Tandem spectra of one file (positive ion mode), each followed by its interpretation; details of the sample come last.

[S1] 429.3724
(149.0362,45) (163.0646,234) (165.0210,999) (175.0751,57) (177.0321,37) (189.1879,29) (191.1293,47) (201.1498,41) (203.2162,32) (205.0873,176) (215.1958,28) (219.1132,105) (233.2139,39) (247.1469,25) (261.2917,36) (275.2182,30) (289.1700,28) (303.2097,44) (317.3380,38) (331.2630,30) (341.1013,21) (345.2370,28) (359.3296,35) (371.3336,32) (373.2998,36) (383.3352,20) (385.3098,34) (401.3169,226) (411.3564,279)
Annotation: Composition C29H49O2+; not identified further. A better scan would help confirm this. Much of the strong signal is not assigned to this ion. Observed at 951 s.

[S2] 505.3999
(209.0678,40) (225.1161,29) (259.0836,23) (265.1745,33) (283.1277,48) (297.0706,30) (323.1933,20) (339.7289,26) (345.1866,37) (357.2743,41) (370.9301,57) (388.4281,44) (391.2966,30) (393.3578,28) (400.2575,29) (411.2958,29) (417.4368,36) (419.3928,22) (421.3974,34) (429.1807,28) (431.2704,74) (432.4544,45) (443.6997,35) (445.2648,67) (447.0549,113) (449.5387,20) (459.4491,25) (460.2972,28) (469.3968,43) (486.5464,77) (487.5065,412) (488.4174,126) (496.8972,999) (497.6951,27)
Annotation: Best ion formula, uncertain: C30H53N2O4+. A better scan would help confirm this. Much of the strong signal is not assigned to this ion. Observed at 952 s.

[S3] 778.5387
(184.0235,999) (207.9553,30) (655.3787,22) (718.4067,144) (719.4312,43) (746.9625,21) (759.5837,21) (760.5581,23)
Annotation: A weak lead: PC 36:6, C44H76NO8P, [M+H]+. A better scan would help confirm this. Confidence 0.68. Observed at 959 s.

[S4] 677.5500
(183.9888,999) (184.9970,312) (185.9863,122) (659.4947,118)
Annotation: Likely inorganic or metal-containing ion. A better scan would help confirm this. Confidence 0.78. Observed at 962 s.

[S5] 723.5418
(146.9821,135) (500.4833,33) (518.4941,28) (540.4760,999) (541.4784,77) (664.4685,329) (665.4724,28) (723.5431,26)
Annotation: Losses from the precursor: C3H9N to 664.4685. Fragment formulas: 664.4685 C36H68NNaO6P+, 146.9821 C2H5NaO4P+. A weak lead: SM 34:2;O2, C39H77N2O6P, [M+Na]+. Confidence 0.54. Observed at 976 s.

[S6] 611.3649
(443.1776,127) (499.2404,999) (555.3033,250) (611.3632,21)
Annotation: Losses from the precursor: C4H8 to 555.3033. Peaks explained: 555.3033 C36H44O3P+, 499.2404 C32H36O3P+, 443.1776 C28H28O3P+. Best ion formula, uncertain: C40H52O3P+. Likely class: Benzene and substituted derivatives. Confidence 0.66. Observed at 981 s.
Structure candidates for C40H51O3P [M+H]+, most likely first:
CC(C)(C)c1ccc(OP(Oc2ccc(-c3ccccc3)cc2)Oc2ccc(C(C)(C)C)cc2C(C)(C)C)c(C(C)(C)C)c1 (in silico) 0.10
not listed 0.90

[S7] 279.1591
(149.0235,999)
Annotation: C16H23O4+; most likely C16H22O4 as [M+H]+. No structure assigned. Likely class: Benzene and substituted derivatives. Confidence 0.77. Observed at 989 s.
Structure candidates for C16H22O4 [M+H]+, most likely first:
Dibutyl phthalate, CCCCOC(=O)c1ccccc1C(=O)OCCCC 0.27
Diisobutyl phthalate, CC(C)COC(=O)c1ccccc1C(=O)OCC(C)C 0.06
Octyl hydrogen phthalate, CCCCCCCCOC(=O)c1ccccc1C(=O)O 0.05
not listed 0.62

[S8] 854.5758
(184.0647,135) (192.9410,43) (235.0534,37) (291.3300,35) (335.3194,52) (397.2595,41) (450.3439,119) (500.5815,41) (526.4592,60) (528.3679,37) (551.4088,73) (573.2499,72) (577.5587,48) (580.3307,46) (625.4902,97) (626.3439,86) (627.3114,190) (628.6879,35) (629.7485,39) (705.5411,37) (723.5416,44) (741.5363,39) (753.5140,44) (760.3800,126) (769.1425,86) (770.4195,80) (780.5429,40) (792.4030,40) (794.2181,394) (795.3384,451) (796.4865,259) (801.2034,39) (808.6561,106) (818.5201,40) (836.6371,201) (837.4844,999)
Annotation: Best ion formula, uncertain: C43H85NO13P+. Another ion of the same compound would help confirm this. Much of the strong signal is not assigned to this ion. Observed at 996 s.

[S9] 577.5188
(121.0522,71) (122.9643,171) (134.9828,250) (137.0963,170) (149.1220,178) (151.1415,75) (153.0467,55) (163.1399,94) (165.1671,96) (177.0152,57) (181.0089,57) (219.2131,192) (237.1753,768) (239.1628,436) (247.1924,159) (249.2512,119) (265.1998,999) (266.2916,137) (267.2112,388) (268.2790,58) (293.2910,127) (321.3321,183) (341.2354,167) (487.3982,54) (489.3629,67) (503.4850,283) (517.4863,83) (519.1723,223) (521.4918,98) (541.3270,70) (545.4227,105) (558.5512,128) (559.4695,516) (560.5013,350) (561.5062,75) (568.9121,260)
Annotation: Composition C37H69O4+; not identified further. A better scan would help confirm this. Much of the strong signal is not assigned to this ion. Observed at 1004 s.

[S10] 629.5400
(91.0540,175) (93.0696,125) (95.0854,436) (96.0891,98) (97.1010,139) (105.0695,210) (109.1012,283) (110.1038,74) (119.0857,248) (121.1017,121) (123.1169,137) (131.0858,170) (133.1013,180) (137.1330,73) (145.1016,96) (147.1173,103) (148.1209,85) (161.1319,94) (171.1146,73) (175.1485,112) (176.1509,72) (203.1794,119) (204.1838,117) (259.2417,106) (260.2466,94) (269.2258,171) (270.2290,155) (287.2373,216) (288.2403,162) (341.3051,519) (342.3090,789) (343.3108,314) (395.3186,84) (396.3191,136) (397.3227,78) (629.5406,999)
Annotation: Small ions: 133.1013 C10H13+, 131.0858 C10H11+, 119.0857 C9H11+, 109.1012 C8H13+, 105.0695 C8H9+, 97.1010 C7H13+, 95.0854 C7H11+, 91.0540 C7H7+. Commonly read as 91.0540 (benzyl or tropylium), though other structures fit. Observed at 1011 s.

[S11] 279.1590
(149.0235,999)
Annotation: C16H23O4+; most likely C16H22O4 as [M+H]+. No structure assigned. Likely class: Benzene and substituted derivatives. Confidence 0.77. Observed at 1012 s.
Structure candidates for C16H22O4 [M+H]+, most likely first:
Dibutyl phthalate, CCCCOC(=O)c1ccccc1C(=O)OCCCC 0.27
Diisobutyl phthalate, CC(C)COC(=O)c1ccccc1C(=O)OCC(C)C 0.06
Octyl hydrogen phthalate, CCCCCCCCOC(=O)c1ccccc1C(=O)O 0.05
not listed 0.62

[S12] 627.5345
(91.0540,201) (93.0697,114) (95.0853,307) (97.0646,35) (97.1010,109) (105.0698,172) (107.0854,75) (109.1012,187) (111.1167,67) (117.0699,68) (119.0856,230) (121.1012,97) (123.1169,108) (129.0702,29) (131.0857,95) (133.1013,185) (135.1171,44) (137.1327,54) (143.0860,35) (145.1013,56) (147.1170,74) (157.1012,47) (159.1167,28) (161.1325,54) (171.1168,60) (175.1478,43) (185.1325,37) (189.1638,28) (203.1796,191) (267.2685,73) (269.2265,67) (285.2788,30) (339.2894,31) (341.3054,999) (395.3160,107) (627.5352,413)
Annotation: Best ion formula, uncertain: C41H71O4+. Observed at 1016 s.

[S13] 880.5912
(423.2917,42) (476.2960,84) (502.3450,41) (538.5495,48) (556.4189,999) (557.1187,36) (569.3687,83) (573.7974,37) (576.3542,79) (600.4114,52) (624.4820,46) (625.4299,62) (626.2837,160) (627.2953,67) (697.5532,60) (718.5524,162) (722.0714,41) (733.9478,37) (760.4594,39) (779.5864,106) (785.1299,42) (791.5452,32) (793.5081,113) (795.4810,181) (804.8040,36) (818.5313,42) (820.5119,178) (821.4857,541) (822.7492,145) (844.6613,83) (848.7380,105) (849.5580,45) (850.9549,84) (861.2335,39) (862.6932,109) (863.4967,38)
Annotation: Best ion formula, uncertain: C45H87NO13P+. A better scan would help confirm this. Confidence 0.69. Observed at 1023 s.

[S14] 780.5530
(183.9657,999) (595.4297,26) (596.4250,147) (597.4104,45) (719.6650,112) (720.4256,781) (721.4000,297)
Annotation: Composition C44H79NO8P+; not identified further. A better scan would help confirm this. Much of the strong signal is not assigned to this ion. Observed at 1026 s.

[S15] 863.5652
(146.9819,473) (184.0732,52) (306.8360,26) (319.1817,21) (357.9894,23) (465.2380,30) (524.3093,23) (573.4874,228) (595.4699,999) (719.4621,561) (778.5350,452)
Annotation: Best ion formula, uncertain: C45H84O13P+. A better scan would help confirm this. Confidence 0.74. Observed at 1029 s.

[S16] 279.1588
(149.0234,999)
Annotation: Tentatively Dibutyl phthalate, CCCCOC(=O)c1ccccc1C(=O)OCCCC or a related isomer (C16H22O4, [M+H]+). Likely class: Benzene and substituted derivatives. Confidence 0.52. Observed at 1040 s.
Structure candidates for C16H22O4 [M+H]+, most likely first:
Dibutyl phthalate, CCCCOC(=O)c1ccccc1C(=O)OCCCC 0.52
Diisobutyl phthalate, CC(C)COC(=O)c1ccccc1C(=O)OCC(C)C 0.07
MEHP, CCCCC(CC)COC(=O)c1ccccc1C(=O)O 0.05
not listed 0.36

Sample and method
Source: Homo sapiens
MS platform: LTQ Velos ETD
Method: LC-MS/MS lipidomics positive mode
Material: blood plasma
Clinical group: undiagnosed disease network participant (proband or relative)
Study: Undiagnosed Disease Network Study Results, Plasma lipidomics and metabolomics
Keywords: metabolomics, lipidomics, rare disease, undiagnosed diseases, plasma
